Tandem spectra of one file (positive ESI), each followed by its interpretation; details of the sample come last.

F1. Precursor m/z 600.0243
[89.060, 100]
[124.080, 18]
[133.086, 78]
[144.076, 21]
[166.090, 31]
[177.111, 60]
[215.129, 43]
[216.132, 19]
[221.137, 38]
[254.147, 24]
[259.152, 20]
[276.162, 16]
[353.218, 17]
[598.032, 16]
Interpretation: Fragments with one fitting formula: 144.076 C5H10N3O2+, 89.060 C4H9O2+. Eluted at 4.0 min.

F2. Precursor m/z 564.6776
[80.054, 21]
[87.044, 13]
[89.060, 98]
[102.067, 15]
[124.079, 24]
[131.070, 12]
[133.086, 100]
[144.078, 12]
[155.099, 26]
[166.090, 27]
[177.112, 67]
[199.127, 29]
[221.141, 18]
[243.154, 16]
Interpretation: Fragments with one fitting formula: 133.086 C6H13O3+, 131.070 C6H11O3+, 89.060 C4H9O2+, 87.044 C4H7O2+. Eluted at 4.0 min.

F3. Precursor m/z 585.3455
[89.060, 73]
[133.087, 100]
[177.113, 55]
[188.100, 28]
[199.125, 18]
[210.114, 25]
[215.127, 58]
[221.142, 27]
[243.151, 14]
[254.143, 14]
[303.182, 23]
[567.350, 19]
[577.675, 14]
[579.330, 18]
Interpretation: Best ion formula, uncertain: C27H53O13+. This scan alone may not settle the call. (p = 0.72). Eluted at 4.0 min.
Ranked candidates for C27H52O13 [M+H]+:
- C#CCOCCOCCOCCOCCOCCOCCOCCOCCOCCOCCOCCOCCO, p=0.31
- other, p=0.69
Peak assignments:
- m/z 89.060 C4H9O2+
- m/z 133.087 C6H13O3+
- m/z 177.113 C8H17O4+
- m/z 215.127 C11H19O4+

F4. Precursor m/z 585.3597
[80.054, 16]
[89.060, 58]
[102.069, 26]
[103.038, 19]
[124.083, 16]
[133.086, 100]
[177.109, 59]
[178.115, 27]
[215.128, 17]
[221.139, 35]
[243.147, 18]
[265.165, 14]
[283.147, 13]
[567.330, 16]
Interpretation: Fragments with one fitting formula: 133.086 C6H13O3+, 103.038 C4H7O3+, 89.060 C4H9O2+. Eluted at 4.0 min.

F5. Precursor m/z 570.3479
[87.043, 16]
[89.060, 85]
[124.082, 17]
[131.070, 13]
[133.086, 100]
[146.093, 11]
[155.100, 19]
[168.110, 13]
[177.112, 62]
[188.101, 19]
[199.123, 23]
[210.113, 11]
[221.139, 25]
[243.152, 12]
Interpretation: Fragments with one fitting formula: 131.070 C6H11O3+, 89.060 C4H9O2+, 87.043 C4H7O2+. Eluted at 4.0 min.

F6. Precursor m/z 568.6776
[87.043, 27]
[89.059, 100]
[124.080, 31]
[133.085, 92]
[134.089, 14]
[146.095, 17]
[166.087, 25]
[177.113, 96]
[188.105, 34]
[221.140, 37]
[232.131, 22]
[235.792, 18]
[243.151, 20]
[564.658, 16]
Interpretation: Fragments with one fitting formula: 89.059 C4H9O2+, 87.043 C4H7O2+. Eluted at 3.9 min.

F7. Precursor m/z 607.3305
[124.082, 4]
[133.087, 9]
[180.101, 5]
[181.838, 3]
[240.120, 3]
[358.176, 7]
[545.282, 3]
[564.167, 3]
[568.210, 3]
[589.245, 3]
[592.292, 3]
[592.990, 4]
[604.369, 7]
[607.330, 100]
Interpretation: Best ion formula, uncertain: C29H51O13+. This scan alone may not settle the call. Eluted at 4.0 min.

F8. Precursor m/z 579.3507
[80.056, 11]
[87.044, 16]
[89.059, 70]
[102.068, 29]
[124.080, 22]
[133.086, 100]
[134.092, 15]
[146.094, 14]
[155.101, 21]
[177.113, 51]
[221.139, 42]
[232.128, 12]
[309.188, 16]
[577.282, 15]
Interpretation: Best ion formula, uncertain: C32H51O9+. This scan alone may not settle the call. (p = 0.86). Eluted at 4.0 min.
Peak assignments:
- m/z 87.044 C4H7O2+
- m/z 309.188 C14H29O7+

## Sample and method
Source: Homo sapiens
Acquired on: maXis impact HD
Run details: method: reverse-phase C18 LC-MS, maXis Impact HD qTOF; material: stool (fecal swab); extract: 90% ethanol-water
Project: American Gut Phase 1 - Metabolomics
Tags: human, stool, fecal, metabolome
Accession: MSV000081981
